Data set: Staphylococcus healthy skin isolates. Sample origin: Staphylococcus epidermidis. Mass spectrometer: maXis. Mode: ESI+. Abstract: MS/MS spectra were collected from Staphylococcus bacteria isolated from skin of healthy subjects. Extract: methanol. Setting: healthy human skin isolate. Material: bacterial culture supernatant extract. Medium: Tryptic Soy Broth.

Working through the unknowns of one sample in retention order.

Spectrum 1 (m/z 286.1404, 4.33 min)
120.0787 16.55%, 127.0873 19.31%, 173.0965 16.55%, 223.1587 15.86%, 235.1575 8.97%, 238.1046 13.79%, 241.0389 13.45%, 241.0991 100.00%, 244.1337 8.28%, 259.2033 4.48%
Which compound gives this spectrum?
Best ion formula, uncertain: C12H20N3O5+. Much of the strong signal is not assigned to this ion.

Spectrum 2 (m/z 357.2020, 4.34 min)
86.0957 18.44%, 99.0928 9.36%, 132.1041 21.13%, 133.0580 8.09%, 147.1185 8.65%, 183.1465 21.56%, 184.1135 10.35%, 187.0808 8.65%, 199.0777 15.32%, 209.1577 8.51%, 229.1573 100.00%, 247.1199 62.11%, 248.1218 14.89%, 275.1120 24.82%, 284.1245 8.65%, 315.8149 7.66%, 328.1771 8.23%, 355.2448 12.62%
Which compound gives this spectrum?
Fragments with one fitting formula: 99.0928 C5H11N2+, 86.0957 C5H12N+. Commonly read as 86.0957 (leucine or isoleucine immonium), though other structures fit. No formula scored well. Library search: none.

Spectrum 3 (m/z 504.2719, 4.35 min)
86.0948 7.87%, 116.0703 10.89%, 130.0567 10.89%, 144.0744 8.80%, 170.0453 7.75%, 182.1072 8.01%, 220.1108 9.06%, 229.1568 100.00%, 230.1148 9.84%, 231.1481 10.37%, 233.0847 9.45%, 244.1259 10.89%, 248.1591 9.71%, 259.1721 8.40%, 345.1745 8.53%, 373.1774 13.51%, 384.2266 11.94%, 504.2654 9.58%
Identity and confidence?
Best ion formula, uncertain: C26H38N3O7+. A better scan would help confirm this.
Structure candidates for C26H37N3O7 [M+H]+, most likely first: CCC(C)C(NC(=O)C1CCCN1C(=O)C(NC(=O)c1ccccc1OC(C)=O)C(C)CC)C(=O)O (10%); none of these (90%)
Annotated peaks: 504.2654 precursor; 384.2266 C22H30N3O3+; 248.1591 C10H22N3O4+; 231.1481 C14H19N2O+; 220.1108 C16H14N+; 170.0453 C7H8NO4+; 116.0703 C5H10NO2+; 86.0948 C5H12N+

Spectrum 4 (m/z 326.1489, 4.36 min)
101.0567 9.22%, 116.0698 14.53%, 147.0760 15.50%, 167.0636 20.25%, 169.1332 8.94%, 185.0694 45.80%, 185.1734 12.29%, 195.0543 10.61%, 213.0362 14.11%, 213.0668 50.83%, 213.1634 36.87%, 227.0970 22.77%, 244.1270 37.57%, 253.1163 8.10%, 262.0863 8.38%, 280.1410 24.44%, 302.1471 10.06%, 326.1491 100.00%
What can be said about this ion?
C18H20N3O3+; most likely C18H19N3O3 as [M+H]+. No structure assigned.

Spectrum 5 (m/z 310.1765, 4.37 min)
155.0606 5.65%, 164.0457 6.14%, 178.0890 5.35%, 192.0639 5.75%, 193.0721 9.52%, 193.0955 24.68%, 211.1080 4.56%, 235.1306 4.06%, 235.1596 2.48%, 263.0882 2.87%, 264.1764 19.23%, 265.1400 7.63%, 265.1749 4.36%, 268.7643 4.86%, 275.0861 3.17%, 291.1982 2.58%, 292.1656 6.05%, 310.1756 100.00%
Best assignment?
Best ion formula, uncertain: C15H24N3O4+. This spectrum alone may not be enough to confirm it.
Annotated peaks: 310.1756 precursor; 292.1656 C15H22N3O3+ loss of H2O; 235.1306 C14H19O3+ loss of CH5N3O; 211.1080 C10H15N2O3+ loss of C5H9NO; 193.0955 C10H13N2O2+; 192.0639 C10H10NO3+; 164.0457 C7H6N3O2+; 155.0606 C10H7N2+

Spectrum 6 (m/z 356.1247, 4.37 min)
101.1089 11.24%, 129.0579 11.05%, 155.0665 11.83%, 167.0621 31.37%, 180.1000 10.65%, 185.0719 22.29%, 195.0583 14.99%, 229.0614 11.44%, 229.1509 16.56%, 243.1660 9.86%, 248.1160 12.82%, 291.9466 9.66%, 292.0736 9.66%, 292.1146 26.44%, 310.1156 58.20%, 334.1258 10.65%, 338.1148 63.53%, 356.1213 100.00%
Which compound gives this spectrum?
Mass differences fit H2O to 338.1148. Fragments with one fitting formula: 101.1089 C5H13N2+. No formula scored well. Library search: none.

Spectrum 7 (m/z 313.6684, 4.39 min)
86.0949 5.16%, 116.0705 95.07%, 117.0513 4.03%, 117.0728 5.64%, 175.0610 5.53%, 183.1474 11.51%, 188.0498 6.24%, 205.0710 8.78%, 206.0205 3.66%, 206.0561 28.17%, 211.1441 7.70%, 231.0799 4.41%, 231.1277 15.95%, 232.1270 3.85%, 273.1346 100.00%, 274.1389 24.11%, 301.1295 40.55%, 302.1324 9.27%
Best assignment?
Fragments with one fitting formula: 86.0949 C5H12N+. No formula scored well. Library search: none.

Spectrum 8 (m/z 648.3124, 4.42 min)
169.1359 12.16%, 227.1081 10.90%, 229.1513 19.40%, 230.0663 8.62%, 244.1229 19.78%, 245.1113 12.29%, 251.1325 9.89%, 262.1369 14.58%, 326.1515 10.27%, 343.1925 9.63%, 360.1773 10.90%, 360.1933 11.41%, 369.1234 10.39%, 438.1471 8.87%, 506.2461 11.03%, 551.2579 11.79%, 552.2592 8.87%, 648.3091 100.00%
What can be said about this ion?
C31H43N7NaO7+; most likely C31H43N7O7 as [M+Na]+. No structure assigned. This ion alone may not settle the call.
Annotated peaks: 648.3091 precursor; 251.1325 C8H19N4O5+; 244.1229 C5H18N5O6+; 229.1513 C9H22N2NaO3+

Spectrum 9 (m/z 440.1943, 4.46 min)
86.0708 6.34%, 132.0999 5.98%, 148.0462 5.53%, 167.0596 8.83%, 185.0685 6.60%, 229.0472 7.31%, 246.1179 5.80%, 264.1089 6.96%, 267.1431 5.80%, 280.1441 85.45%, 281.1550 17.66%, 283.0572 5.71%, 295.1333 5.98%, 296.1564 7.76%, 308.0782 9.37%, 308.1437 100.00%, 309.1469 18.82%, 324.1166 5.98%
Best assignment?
C22H26N5O5+; most likely C22H25N5O5 as [M+H]+. No structure assigned. A better scan would help confirm this.
Structure candidates for C22H25N5O5 [M+H]+, most likely first: CC(C)CC(NC(=O)c1cc2c(cn1)[nH]c1ccccc12)C(=O)NC(CC(N)=O)C(=O)O (in silico) (13%); none of these (87%)
Annotated peaks: 295.1333 C19H19O3+; 283.0572 C16H11O5+; 281.1550 C19H21O2+; 280.1441 C17H18N3O+; 267.1431 C12H19N4O3+; 264.1089 C11H14N5O3+; 246.1179 C8H16N5O4+; 229.0472 C13H9O4+; 167.0596 C11H7N2+; 86.0708 C3H8N3+

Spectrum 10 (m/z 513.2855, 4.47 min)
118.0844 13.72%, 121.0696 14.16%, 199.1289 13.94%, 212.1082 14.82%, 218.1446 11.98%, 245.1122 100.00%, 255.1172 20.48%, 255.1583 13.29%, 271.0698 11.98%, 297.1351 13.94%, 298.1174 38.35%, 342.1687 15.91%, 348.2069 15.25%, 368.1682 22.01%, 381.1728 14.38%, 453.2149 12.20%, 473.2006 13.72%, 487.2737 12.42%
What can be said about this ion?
Fragments with one fitting formula: 118.0844 C5H12NO2+. No formula scored well. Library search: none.

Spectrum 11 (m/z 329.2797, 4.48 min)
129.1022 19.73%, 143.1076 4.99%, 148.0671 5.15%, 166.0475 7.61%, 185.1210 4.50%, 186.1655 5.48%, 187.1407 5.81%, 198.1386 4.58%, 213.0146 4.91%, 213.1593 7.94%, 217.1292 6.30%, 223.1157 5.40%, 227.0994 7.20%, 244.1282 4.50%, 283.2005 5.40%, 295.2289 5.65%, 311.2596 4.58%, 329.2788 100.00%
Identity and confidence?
Best ion formula, uncertain: C18H37N2O3+. A better scan would help confirm this.

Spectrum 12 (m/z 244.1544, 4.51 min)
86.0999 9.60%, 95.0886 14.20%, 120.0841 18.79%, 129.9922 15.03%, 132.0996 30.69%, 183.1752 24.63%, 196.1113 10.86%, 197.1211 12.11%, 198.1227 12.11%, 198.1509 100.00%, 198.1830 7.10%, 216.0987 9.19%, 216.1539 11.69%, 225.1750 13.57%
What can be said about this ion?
The ion is C12H22NO4+. A better scan would help confirm this.

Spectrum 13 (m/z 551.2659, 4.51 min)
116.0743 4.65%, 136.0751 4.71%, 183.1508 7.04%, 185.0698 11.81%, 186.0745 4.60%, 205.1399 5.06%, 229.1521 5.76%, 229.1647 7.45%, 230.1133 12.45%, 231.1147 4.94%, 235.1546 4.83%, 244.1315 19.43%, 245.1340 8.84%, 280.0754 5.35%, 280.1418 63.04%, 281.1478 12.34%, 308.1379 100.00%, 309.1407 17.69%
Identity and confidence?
C28H35N6O6+; most likely C28H34N6O6 as [M+H]+. No structure assigned. A better scan would help confirm this.
Annotated peaks: 230.1133 C9H16N3O4+; 229.1647 C10H21N4O2+; 229.1521 C11H21N2O3+; 205.1399 C6H17N6O2+; 185.0698 C11H9N2O+; 183.1508 C10H19N2O+; 136.0751 C8H10NO+

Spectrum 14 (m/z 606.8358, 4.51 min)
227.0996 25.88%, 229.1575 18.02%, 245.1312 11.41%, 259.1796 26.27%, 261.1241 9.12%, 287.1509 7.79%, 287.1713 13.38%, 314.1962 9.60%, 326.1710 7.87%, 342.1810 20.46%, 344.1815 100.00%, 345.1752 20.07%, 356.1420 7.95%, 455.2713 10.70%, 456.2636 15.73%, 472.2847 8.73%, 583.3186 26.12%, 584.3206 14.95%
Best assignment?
No formula scored well. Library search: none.

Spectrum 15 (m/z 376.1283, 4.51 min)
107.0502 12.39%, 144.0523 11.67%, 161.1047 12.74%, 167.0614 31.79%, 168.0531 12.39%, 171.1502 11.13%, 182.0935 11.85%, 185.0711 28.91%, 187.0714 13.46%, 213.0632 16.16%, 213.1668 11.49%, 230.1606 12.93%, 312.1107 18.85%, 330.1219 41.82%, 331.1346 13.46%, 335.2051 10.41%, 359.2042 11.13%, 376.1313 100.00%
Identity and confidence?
Best ion formula, uncertain: C21H18N3O4+.
Structure candidates for C21H17N3O4 [M+H]+, most likely first: O=C(NC(Cc1ccc(O)cc1)C(=O)O)c1cc2c(cn1)[nH]c1ccccc12 (10%); none of these (90%)
Annotated peaks: 376.1313 precursor; 330.1219 C20H16N3O2+ loss of CH2O2; 312.1107 C20H14N3O+ loss of CH2O2 + H2O; 213.0632 C12H9N2O2+; 187.0714 C7H11N2O4+; 185.0711 C11H9N2O+; 167.0614 C11H7N2+; 107.0502 C7H7O+

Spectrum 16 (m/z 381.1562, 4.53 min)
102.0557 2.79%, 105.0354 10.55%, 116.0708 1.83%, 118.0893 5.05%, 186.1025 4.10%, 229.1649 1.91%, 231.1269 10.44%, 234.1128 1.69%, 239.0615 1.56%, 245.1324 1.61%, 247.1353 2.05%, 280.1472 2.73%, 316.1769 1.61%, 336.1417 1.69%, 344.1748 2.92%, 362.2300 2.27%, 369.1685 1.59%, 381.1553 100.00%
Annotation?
Fragments with one fitting formula: 116.0708 C5H10NO2+, 102.0557 C4H8NO2+. No formula scored well. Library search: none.

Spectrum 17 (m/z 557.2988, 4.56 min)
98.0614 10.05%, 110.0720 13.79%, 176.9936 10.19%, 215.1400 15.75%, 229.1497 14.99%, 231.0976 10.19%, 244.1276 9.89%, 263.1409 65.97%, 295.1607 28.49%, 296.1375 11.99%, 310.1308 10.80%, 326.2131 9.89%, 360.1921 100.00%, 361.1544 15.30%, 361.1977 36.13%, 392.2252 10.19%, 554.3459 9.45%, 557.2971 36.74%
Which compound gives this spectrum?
Best ion formula, uncertain: C29H41N4O7+. A better scan would help confirm this.
Annotated peaks: 557.2971 precursor; 361.1544 C17H21N4O5+; 296.1375 C17H18N3O2+; 295.1607 C10H23N4O6+; 244.1276 C10H18N3O4+; 231.0976 C9H15N2O5+; 215.1400 C10H19N2O3+; 110.0720 C5H8N3+; 98.0614 C5H8NO+

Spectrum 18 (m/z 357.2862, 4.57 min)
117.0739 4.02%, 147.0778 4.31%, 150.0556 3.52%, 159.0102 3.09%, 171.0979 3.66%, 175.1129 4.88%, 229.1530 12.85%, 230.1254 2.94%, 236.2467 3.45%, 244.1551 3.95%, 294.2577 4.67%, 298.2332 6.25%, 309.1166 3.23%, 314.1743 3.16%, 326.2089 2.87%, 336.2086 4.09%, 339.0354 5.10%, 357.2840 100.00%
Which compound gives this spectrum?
[M+H]+ of C18H36N4O3; a weak lead is Arg-C12:0, CCCCCCCCCCCC(=O)NC(CCCNC(=N)N)C(=O)O or something close to it. A better scan would help confirm this.
Structure candidates for C18H36N4O3 [M+H]+, most likely first: Arg-C12:0, CCCCCCCCCCCC(=O)NC(CCCNC(=N)N)C(=O)O (53%); none of these (47%)
Annotated peaks: 357.2840 precursor; 229.1530 C11H21N2O3+; 175.1129 C12H15O+; 150.0556 C8H8NO2+; 147.0778 C5H11N2O3+

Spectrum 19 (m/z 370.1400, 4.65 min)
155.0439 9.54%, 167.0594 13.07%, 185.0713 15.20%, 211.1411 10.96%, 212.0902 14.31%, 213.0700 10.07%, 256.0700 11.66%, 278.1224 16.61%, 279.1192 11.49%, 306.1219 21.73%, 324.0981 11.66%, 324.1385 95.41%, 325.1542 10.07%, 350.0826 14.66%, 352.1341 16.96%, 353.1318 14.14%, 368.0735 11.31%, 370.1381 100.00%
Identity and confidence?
Mass differences fit C2H6O to 324.0981, CH2O2 + H2O to 306.1219, C8H13NO5 to 167.0594. No formula scored well. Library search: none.

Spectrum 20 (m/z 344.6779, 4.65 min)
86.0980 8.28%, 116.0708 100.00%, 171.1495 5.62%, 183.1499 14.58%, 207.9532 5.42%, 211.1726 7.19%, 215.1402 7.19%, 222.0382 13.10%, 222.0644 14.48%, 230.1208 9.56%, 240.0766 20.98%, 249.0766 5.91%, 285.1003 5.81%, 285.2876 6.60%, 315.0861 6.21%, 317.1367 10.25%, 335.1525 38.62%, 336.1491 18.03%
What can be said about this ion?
Fragments with one fitting formula: 116.0708 C5H10NO2+, 86.0980 C5H12N+. No formula scored well. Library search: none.

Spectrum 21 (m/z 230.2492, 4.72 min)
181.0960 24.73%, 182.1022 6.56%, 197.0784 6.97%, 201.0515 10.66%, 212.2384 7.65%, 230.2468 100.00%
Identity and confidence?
Best ion formula, uncertain: C14H32NO+. A better scan would help confirm this.

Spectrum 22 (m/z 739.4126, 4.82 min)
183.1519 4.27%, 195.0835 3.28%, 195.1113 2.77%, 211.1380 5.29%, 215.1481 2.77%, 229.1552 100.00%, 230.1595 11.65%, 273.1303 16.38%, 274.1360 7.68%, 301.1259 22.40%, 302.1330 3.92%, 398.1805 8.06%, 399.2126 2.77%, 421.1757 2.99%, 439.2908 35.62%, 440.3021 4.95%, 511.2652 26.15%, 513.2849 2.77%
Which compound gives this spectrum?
C37H55N8O8+; most likely C37H54N8O8 as [M+H]+. No structure assigned.
Annotated peaks: 229.1552 C11H21N2O3+

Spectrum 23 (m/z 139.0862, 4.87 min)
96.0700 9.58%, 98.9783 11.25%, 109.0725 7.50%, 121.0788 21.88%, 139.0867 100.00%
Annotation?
C7H11N2O+; most likely C7H10N2O as [M+H]+. No structure assigned.

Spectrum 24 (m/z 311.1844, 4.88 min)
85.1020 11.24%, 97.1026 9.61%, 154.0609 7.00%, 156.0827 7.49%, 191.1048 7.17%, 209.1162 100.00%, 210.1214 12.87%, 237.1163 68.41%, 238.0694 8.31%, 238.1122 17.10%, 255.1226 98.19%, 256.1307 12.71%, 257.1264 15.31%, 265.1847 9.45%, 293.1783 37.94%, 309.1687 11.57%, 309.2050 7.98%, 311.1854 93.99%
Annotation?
C17H27O5+; most likely C17H26O5 as [M+H]+. No structure assigned.
Annotated peaks: 311.1854 precursor; 255.1226 C13H19O5+ loss of C4H8; 209.1162 C12H17O3+; 191.1048 C12H15O2+; 97.1026 C7H13+; 85.1020 C6H13+

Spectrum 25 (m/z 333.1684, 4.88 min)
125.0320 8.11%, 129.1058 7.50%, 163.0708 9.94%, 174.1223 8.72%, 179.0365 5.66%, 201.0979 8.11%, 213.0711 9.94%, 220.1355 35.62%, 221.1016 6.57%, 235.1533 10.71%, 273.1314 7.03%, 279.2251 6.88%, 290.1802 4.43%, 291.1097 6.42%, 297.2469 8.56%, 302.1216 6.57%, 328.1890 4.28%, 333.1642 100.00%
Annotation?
Best ion formula, uncertain: C17H26NaO5+. This ion alone may not settle the call.
